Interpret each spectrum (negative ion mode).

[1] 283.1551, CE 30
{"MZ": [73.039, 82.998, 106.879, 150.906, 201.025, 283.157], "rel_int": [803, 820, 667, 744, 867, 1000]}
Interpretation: Ion formula probably C15H23O5-. A better scan would help confirm this. The spectrum may be mixed. Retention time: 20 s.

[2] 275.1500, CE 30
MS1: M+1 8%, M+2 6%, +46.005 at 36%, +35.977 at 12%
{"MZ": [59.014, 73.030, 104.875, 114.150, 166.152, 275.152], "rel_int": [1000, 340, 321, 311, 351, 503], "label": ["C2H3O2-", "C3H5O2-", "", "", "", "precursor"]}
Interpretation: Ion formula probably C13H23O6-. Retention time: 21 s.

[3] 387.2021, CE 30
{"MZ": [57.035, 59.014, 141.017, 143.071, 180.804, 231.986, 338.858, 387.199], "rel_int": [277, 1000, 501, 254, 214, 222, 284, 336], "label": ["C3H5O-", "C2H3O2-", "", "C7H11O3-", "", "", "", "precursor"]}
Interpretation: Composition C19H31O8-; not identified further. A better scan would help confirm this. The spectrum may be mixed. Retention time: 21 s.

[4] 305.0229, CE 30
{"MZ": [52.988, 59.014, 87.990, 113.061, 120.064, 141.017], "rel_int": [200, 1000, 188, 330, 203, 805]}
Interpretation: Likely salt cluster ion: C8H12O8Na3-. The spectrum may be mixed. Retention time: 22 s.

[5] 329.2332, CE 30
{"MZ": [56.394, 59.014, 81.866, 87.009, 111.607, 119.189], "rel_int": [194, 1000, 197, 421, 214, 197], "label": ["", "C2H3O2-", "", "C3H3O3-", "", ""]}
Interpretation: Ion formula probably C18H33O5-. The spectrum may be mixed. Retention time: 22 s.

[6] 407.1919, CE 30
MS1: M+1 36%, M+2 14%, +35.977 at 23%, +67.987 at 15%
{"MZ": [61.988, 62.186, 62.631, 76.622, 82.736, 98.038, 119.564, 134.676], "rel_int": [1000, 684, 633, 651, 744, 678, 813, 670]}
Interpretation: Ion formula probably C18H31O10-. A better scan would help confirm this. Some main peaks are unassigned, so the spectrum may be mixed. Retention time: 22 s.

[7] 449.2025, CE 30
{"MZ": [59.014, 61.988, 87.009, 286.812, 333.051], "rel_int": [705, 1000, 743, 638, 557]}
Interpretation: Composition C20H33O11-; not identified further. This ion alone may not settle the call. Some main peaks are unassigned, so the spectrum may be mixed. The spectrum may be mixed. Retention time: 23 s.

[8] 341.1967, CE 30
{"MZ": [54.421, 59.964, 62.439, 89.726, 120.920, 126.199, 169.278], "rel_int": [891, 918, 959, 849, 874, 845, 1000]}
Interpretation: Ion formula probably C18H29O6-. A better scan would help confirm this. Some main peaks are unassigned, so the spectrum may be mixed. The spectrum may be mixed. Retention time: 23 s.

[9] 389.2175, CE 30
{"MZ": [59.014, 61.505, 65.763, 77.111, 101.341, 104.471, 166.648, 285.103], "rel_int": [1000, 130, 119, 120, 116, 117, 162, 112], "label": ["C2H3O2-", "", "", "", "", "", "", ""]}
Interpretation: Composition C19H33O8-; not identified further. The spectrum may be mixed. Retention time: 25 s.

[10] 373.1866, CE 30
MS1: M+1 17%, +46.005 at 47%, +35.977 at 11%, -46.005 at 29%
{"MZ": [56.010, 59.014, 59.706, 71.651, 87.009], "rel_int": [155, 1000, 186, 180, 373], "label": ["", "C2H3O2-", "", "", "C3H3O3-"]}
Interpretation: Composition C18H29O8-; not identified further. Retention time: 27 s.

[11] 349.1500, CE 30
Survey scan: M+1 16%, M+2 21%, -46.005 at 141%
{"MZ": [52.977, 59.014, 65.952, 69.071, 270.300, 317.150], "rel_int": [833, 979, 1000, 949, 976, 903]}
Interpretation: Ion formula probably C15H25O9-. A better scan would help confirm this. Some main peaks are unassigned, so the spectrum may be mixed. Retention time: 27 s.

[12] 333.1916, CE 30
{"MZ": [57.035, 59.014, 87.009, 99.046, 113.061, 293.350, 333.193], "rel_int": [302, 1000, 258, 238, 278, 243, 258], "label": ["C3H5O-", "C2H3O2-", "C3H3O3-", "C5H7O2-", "C6H9O2-", "", "precursor"]}
Interpretation: Ion formula probably C16H29O7-. A better scan would help confirm this. The spectrum may be mixed. Retention time: 29 s.

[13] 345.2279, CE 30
{"MZ": [57.035, 59.014, 60.044, 87.009, 97.065, 113.062, 118.976, 119.150, 273.221], "rel_int": [241, 1000, 207, 468, 228, 260, 229, 186, 206], "label": ["C3H5O-", "C2H3O2-", "", "C3H3O3-", "C6H9O-", "C6H9O2-", "", "", ""]}
Interpretation: Ion formula probably C18H33O6-. The spectrum may be mixed. Retention time: 29 s.

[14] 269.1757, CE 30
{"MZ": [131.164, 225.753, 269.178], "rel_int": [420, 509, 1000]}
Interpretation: Composition C15H25O4-; not identified further. A better scan would help confirm this. The spectrum may be mixed. Retention time: 30 s.

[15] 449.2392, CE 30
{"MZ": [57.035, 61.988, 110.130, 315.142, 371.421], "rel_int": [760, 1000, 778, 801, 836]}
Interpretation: Ion formula probably C21H37O10-. This ion alone may not settle the call. Some main peaks are unassigned, so the spectrum may be mixed. The spectrum may be mixed. Retention time: 30 s.

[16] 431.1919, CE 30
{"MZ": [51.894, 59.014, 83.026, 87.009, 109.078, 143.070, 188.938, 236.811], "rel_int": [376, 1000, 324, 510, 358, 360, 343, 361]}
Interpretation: Ion formula probably C20H31O10-. A better scan would help confirm this. Some main peaks are unassigned, so the spectrum may be mixed. The spectrum may be mixed. Retention time: 32 s.

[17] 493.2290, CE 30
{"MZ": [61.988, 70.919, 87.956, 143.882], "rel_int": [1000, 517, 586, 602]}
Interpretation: Ion formula probably C22H37O12-. This ion alone may not settle the call. Some main peaks are unassigned, so the spectrum may be mixed. The spectrum may be mixed. Retention time: 33 s.

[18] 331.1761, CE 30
{"MZ": [52.721, 59.014, 81.866, 87.009, 105.473, 115.562, 182.474, 271.120], "rel_int": [73, 1000, 75, 105, 81, 83, 83, 204], "label": ["", "C2H3O2-", "", "C3H3O3-", "", "", "", "C13H19O6- (C3H8O lost)"]}
Interpretation: Composition C16H27O7-; not identified further. The spectrum may be mixed. Retention time: 35 s.

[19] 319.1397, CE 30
{"MZ": [59.014, 67.097, 87.009, 181.910, 194.133, 261.197, 311.097], "rel_int": [1000, 228, 333, 234, 242, 245, 250], "label": ["C2H3O2-", "", "C3H3O3-", "", "", "", ""]}
Interpretation: Ion formula probably C14H23O8-. The spectrum may be mixed. Retention time: 35 s.

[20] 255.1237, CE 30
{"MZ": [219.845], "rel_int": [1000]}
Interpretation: Ion formula probably C13H19O5-. A better scan would help confirm this. The spectrum may be mixed. Retention time: 37 s.

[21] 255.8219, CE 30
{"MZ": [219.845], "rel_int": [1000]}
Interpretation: Likely inorganic or metal-containing ion. A better scan would help confirm this. The spectrum may be mixed. Retention time: 38 s.

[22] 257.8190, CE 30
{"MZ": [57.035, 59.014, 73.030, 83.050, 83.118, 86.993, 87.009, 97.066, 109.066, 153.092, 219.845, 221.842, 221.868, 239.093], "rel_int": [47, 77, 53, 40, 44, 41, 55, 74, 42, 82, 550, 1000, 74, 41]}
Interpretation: Likely inorganic or metal-containing ion. A better scan would help confirm this. The spectrum may be mixed. Retention time: 38 s.

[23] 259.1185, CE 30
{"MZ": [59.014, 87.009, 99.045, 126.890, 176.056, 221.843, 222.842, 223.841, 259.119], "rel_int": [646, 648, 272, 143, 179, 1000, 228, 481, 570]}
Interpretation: Ion formula probably C12H19O6-. A better scan would help confirm this. The spectrum may be mixed. Retention time: 38 s.

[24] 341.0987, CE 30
{"MZ": [59.014, 61.988], "rel_int": [80, 1000], "label": ["C2H3O2-", ""]}
Interpretation: Ion formula probably C14H17N2O8-. The spectrum may be mixed. Retention time: 38 s.

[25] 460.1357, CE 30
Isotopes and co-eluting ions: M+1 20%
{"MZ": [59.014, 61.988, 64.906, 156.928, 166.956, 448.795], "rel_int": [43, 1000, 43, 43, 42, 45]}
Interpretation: Ranked ion formulas (unconfirmed): C21H22N3O9- (59% of fragment height). Retention time: 38 s.

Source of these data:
Sample origin: Caenorhabditis elegans
Instrument: Thermo Orbitrap ID-X Tribrid
Medium: NGM plates with OP50, 51 mM NaCl
Time: day 1 adult
Genotype: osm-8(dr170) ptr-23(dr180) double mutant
Method: negative mode lipidomics, C18
Material: whole worms (day 1 adults)
This injection: sample source: C.Elegans tissue
Data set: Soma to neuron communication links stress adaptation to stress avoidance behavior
